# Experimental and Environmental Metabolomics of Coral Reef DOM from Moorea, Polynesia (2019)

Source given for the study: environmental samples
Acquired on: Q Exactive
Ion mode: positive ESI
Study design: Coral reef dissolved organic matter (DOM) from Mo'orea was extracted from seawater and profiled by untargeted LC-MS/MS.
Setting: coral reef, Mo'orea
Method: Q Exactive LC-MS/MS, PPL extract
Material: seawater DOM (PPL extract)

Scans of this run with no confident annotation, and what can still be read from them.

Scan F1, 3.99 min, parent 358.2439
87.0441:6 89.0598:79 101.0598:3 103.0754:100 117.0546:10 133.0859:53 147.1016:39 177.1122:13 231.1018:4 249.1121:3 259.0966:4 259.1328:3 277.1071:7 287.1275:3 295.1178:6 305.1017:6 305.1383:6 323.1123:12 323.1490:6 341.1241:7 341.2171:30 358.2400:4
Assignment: [M+NH4]+ of C15H32O8; a weak lead is COCCOCCOCCOCCOCCOCCOCCO or something close to it. Likely class: Organooxygen compounds. Confidence 0.51.
Ranked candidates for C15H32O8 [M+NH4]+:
  COCCOCCOCCOCCOCCOCCOCCO (40%)
  something else (60%)
Assigned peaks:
  m/z 87.0441 C4H7O2+
  m/z 89.0598 C4H9O2+
  m/z 103.0754 C5H11O2+
  m/z 117.0546 C5H9O3+
  m/z 133.0859 C6H13O3+
  m/z 147.1016 C7H15O3+
  m/z 177.1122 C8H17O4+ (loss of C7H19NO4)
  m/z 341.2171 C15H33O8+ (loss of NH3)
  m/z 358.2400 precursor

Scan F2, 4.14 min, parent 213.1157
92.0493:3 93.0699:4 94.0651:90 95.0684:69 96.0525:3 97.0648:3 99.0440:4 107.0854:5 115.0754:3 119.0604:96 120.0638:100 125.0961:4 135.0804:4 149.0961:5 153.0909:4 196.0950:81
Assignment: Low-mass fragments fit 107.0854 C8H11+, 94.0651 C6H8N+.

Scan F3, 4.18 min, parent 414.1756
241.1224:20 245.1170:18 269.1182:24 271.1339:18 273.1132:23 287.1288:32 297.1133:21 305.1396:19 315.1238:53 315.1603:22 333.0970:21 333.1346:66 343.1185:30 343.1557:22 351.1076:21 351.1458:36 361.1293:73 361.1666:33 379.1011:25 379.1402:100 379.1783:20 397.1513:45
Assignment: Likely formula C19H24O9 ([M+NH4]+, ion C19H28NO9+). Confidence 0.99.
Assigned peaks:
  m/z 241.1224 C16H17O2+ (loss of C3H11NO7)
  m/z 245.1170 C15H17O3+ (loss of C4H11NO6)
  m/z 269.1182 C17H17O3+ (loss of C2H11NO6)
  m/z 271.1339 C17H19O3+ (loss of C2H9NO6)
  m/z 273.1132 C16H17O4+ (loss of C3H11NO5)
  m/z 287.1288 C17H19O4+ (loss of C2H9NO5)
  m/z 315.1238 C18H19O5+ (loss of CH9NO4)
  m/z 333.0970 C17H17O7+ (loss of C2H11NO2)
  m/z 343.1185 C19H19O6+ (loss of H9NO3)
  m/z 351.1076 C17H19O8+ (loss of C2H9NO)
  m/z 361.1293 C19H21O7+ (loss of 2 H2O + NH3)

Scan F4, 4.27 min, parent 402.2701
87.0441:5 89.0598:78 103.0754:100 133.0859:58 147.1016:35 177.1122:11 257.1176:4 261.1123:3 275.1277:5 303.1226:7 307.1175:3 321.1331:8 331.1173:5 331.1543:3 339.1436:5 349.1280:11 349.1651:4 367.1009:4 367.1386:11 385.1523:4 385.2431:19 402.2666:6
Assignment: [M+NH4]+ of C17H36O9; a weak lead is COCCOCCOCCOCCOCCOCCOCCOCCO or something close to it. Confidence 0.52.
Ranked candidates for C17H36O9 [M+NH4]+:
  COCCOCCOCCOCCOCCOCCOCCOCCO (35%)
  something else (65%)
Assigned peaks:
  m/z 87.0441 C4H7O2+
  m/z 89.0598 C4H9O2+
  m/z 103.0754 C5H11O2+
  m/z 133.0859 C6H13O3+
  m/z 147.1016 C7H15O3+
  m/z 177.1122 C8H17O4+
  m/z 385.2431 C17H37O9+ (loss of NH3)
  m/z 402.2666 precursor

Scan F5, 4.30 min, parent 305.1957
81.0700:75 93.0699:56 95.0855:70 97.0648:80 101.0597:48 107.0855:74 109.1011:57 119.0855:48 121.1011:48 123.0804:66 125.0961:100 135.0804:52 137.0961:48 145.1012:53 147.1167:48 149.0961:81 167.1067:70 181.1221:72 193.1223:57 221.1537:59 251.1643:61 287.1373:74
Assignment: Tentative composition C15H29O6+. Confidence 0.56.
Assigned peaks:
  m/z 81.0700 C6H9+
  m/z 93.0699 C7H9+
  m/z 95.0855 C7H11+
  m/z 97.0648 C6H9O+
  m/z 101.0597 C5H9O2+
  m/z 107.0855 C8H11+ (loss of C7H18O6)
  m/z 109.1011 C8H13+ (loss of C7H16O6)
  m/z 119.0855 C9H11+ (loss of C6H18O6)
  m/z 123.0804 C8H11O+ (loss of C7H18O5)
  m/z 125.0961 C8H13O+ (loss of C7H16O5)
  m/z 135.0804 C9H11O+ (loss of C6H18O5)
  m/z 137.0961 C9H13O+ (loss of C6H16O5)
  m/z 145.1012 C11H13+ (loss of C4H16O6)
  m/z 147.1167 C11H15+ (loss of C4H14O6)
  m/z 149.0961 C10H13O+ (loss of C5H16O5)
  m/z 167.1067 C10H15O2+ (loss of C5H14O4)
  m/z 193.1223 C12H17O2+ (loss of C3H12O4)
  m/z 221.1537 C14H21O2+ (loss of CH8O4)
  m/z 251.1643 C15H23O3+ (loss of 3 H2O)

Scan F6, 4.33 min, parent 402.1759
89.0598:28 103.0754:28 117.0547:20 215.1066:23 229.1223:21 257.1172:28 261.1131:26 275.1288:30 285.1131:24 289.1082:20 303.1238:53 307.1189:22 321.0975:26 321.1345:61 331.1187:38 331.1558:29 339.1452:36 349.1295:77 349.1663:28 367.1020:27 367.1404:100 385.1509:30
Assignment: Likely formula C18H24O9 ([M+NH4]+, ion C18H28NO9+). Confidence 0.98.
Assigned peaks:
  m/z 89.0598 C4H9O2+
  m/z 103.0754 C5H11O2+
  m/z 117.0547 C5H9O3+
  m/z 215.1066 C14H15O2+ (loss of C4H13NO7)
  m/z 229.1223 C15H17O2+ (loss of C3H11NO7)
  m/z 257.1172 C16H17O3+ (loss of C2H11NO6)
  m/z 261.1131 C15H17O4+ (loss of C3H11NO5)
  m/z 275.1288 C16H19O4+ (loss of C2H9NO5)
  m/z 285.1131 C17H17O4+ (loss of CH11NO5)
  m/z 289.1082 C16H17O5+ (loss of C2H11NO4)
  m/z 303.1238 C17H19O5+ (loss of CH9NO4)
  m/z 321.0975 C16H17O7+ (loss of C2H11NO2)
  m/z 331.1187 C18H19O6+ (loss of H9NO3)

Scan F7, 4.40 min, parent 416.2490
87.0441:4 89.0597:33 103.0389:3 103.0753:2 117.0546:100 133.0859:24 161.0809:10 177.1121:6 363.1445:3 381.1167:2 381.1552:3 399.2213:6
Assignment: [M+NH4]+ of C17H34O10; a weak lead is COC(=O)COCCOCCOCCOCCOCCOCCOCCO or something close to it. Likely class: Carboxylic acids and derivatives. Confidence 0.52.
Ranked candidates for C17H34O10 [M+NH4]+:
  COC(=O)COCCOCCOCCOCCOCCOCCOCCO (38%)
  something else (62%)
Assigned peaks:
  m/z 89.0597 C4H9O2+
  m/z 117.0546 C5H9O3+
  m/z 133.0859 C6H13O3+
  m/z 161.0809 C7H13O4+
  m/z 177.1121 C8H17O4+

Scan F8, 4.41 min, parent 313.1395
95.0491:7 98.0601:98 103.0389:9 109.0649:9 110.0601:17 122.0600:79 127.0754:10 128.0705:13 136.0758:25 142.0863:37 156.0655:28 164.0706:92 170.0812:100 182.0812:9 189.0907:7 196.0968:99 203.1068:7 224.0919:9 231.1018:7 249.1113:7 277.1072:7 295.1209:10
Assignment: Tentative composition C14H21N2O6+. Confidence 0.59.
Assigned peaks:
  m/z 95.0491 C6H7O+
  m/z 98.0601 C5H8NO+
  m/z 103.0389 C4H7O3+
  m/z 109.0649 C7H9O+
  m/z 110.0601 C6H8NO+
  m/z 122.0600 C7H8NO+ (loss of C7H13NO5)
  m/z 127.0754 C7H11O2+ (loss of C7H10N2O4)
  m/z 128.0705 C6H10NO2+ (loss of C8H11NO4)
  m/z 136.0758 C8H10NO+ (loss of C6H11NO5)
  m/z 142.0863 C7H12NO2+ (loss of C7H9NO4)
  m/z 156.0655 C7H10NO3+ (loss of C7H11NO3)
  m/z 164.0706 C9H10NO2+ (loss of C5H11NO4)
  m/z 170.0812 C8H12NO3+ (loss of C6H9NO3)
  m/z 182.0812 C9H12NO3+ (loss of C5H9NO3)
  m/z 189.0907 C12H13O2+ (loss of C2H8N2O4)
  m/z 196.0968 C10H14NO3+ (loss of C4H7NO3)
  m/z 203.1068 C13H15O2+ (loss of CH6N2O4)
  m/z 224.0919 C11H14NO4+ (loss of C3H7NO2)
